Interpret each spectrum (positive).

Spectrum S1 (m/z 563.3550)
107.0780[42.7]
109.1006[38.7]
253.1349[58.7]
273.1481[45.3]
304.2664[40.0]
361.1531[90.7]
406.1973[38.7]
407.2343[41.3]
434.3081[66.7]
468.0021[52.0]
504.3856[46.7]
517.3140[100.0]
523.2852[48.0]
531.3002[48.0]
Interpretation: Ion formula probably C30H52NaO8+. Another ion of the same compound would help confirm this. Retention time: 9.1 min.

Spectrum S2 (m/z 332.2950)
91.0531[5.9] [C7H7+]
117.0690[4.3] [C9H9+]
117.0756[4.2]
119.0861[100.0] [C9H11+]
131.0951[3.6]
137.1364[2.7]
212.2397[12.4]
212.2516[5.3]
213.2565[4.4] [C15H33+]
214.2606[3.7]
258.1392[4.1]
291.1806[4.1]
314.2830[5.0] [C22H36N+ (loss of H2O)]
315.2906[4.2]
Interpretation: Ion formula probably C22H38NO+. Retention time: 8.8 min.

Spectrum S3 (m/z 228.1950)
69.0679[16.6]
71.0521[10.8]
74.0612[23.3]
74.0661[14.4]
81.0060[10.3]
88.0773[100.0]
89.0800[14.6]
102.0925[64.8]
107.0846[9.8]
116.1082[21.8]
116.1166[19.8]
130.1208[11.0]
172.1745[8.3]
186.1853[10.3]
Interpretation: Ion formula probably C13H26NO2+. This scan alone may not settle the call. Retention time: 9.7 min.

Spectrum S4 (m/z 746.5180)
89.0596[2.6]
133.0820[2.8]
133.0898[3.9]
177.1119[6.0] [C8H17O4+]
227.2022[100.0] [C14H27O2+]
228.2088[11.0]
271.2367[3.7]
359.2801[3.6]
359.2944[2.2]
547.3254[2.5]
705.3138[2.5]
729.5086[6.4]
730.5042[2.2]
746.5206[7.9] [precursor]
Interpretation: Tentatively CCCCCCCCCCCC(=O)OCCOCCOCCOCCOCCOCCOCCOCCOCCOCCOCCOCCO or a related isomer (C36H72O14, [M+NH4]+). Class: Fatty Acyls. Retention time: 10.1 min.
Chance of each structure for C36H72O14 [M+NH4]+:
70% CCCCCCCCCCCC(=O)OCCOCCOCCOCCOCCOCCOCCOCCOCCOCCOCCOCCO
30% not listed

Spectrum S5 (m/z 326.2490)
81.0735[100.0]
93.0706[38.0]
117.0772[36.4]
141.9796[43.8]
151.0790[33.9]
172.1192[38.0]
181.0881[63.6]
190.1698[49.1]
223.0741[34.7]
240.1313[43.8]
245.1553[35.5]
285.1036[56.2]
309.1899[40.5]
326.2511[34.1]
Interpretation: Ion formula C20H33NNaO+; adduct and structure open. Another ion of the same compound would help confirm this. Retention time: 8.2 min.

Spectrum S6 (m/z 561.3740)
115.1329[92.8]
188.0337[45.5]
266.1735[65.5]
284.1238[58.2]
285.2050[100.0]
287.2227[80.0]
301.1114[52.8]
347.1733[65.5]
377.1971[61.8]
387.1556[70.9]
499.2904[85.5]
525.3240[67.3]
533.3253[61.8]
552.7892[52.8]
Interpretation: Ion formula probably C31H54NaO7+. Another ion of the same compound would help confirm this. Retention time: 10.1 min.

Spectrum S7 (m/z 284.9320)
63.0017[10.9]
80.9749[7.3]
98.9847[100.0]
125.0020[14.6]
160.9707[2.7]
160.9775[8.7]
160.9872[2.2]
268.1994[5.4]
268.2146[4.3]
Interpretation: Likely inorganic or metal-containing ion. Retention time: 5.9 min.

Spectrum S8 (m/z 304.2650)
58.0653[2.5]
91.0544[100.0] [C7H7+]
92.0579[3.8]
130.0328[2.2]
148.0396[2.8]
149.0244[10.3]
212.2370[69.4] [C14H30N+ (loss of C6H4O)]
213.2413[5.9]
Interpretation: C20H34NO+; most likely C20H33NO as [M+H]+. No structure assigned. Retention time: 8.2 min.
Chance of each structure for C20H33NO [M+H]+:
13% N-benzyltridecanamide, CCCCCCCCCCCCC(=O)NCc1ccccc1 (in silico)
4% N-(4-phenylbutyl)decanamide, CCCCCCCCCC(=O)NCCCCc1ccccc1
83% not listed

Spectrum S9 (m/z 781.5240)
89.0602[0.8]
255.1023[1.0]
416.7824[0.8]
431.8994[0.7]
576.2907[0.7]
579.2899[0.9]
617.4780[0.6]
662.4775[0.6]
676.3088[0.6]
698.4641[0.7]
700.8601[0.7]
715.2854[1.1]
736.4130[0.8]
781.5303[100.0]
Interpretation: Ion formula probably C38H78NaO14+. Another ion of the same compound would help confirm this. Retention time: 10.6 min.

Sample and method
Source given for the study: cover crops
Preparation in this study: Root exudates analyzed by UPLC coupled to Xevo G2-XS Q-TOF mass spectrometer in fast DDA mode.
Material: root exudate
Dataset: CoverCrop RootExudates LCMS/MS DDA
